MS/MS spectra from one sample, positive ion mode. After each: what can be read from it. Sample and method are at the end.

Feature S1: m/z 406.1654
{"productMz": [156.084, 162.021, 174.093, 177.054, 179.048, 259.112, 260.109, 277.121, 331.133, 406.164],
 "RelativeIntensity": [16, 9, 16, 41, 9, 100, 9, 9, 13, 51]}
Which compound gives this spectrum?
Mass differences fit C2H5NO2 to 331.133. Best ion formula, uncertain: C24H24NO5+. A better scan would help confirm this. Retention time: 1.6 min.

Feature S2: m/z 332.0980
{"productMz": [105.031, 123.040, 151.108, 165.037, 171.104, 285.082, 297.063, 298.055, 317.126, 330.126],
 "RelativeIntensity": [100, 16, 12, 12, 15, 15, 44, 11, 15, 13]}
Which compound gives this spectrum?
Composition C13H18NO9+; not identified further. A better scan would help confirm this. Much of the strong signal is not assigned to this ion. Retention time: 1.6 min.

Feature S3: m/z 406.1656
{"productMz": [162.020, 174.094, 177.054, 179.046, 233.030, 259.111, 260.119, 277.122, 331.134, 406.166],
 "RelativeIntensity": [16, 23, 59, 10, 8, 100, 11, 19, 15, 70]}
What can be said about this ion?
Mass differences fit C2H5NO2 to 331.134, C5H7NO3 to 277.122. Best ion formula, uncertain: C24H24NO5+. A better scan would help confirm this. Retention time: 1.6 min.

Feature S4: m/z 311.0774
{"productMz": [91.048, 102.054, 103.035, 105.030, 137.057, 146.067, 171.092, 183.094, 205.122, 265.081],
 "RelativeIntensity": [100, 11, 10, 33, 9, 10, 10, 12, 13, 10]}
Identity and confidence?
Best ion formula, uncertain: C14H15O8+. A better scan would help confirm this. Much of the strong signal is not assigned to this ion. Retention time: 1.6 min.

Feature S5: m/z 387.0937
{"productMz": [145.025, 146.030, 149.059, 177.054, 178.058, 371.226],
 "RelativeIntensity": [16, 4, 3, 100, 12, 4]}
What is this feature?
C16H19O11+; most likely C16H18O11 as [M+H]+. No structure assigned. A better scan would help confirm this. Retention time: 1.6 min.
Candidates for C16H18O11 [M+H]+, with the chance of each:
  O-Feruloylgalactaric acid, COc1cc(C=CC(=O)OC(C(=O)O)C(O)C(O)C(O)C(=O)O)ccc1O: 0.23
  not listed: 0.77

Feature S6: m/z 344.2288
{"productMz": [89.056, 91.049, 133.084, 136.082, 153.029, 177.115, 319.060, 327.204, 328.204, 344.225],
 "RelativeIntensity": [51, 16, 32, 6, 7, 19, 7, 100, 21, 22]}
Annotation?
Composition C14H34NO8+; not identified further. A better scan would help confirm this. Retention time: 1.7 min.

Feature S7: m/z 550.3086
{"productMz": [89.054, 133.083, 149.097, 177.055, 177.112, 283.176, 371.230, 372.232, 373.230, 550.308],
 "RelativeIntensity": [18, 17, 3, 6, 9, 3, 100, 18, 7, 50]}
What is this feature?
Composition C22H48NO14+; not identified further. Class: Organooxygen compounds. A better scan would help confirm this. Retention time: 1.7 min.

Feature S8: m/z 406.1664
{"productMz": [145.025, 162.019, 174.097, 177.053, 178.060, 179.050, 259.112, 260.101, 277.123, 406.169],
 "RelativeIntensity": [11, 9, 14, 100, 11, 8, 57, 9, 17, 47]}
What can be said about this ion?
Mass differences fit C5H7NO3 to 277.123. Best ion formula, uncertain: C24H24NO5+. A better scan would help confirm this. Retention time: 1.7 min.

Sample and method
Source: Citrus sinensis
Mass spectrometer: maXis 4G
Sample: material: leaf; extract: ethanol (100%)
Data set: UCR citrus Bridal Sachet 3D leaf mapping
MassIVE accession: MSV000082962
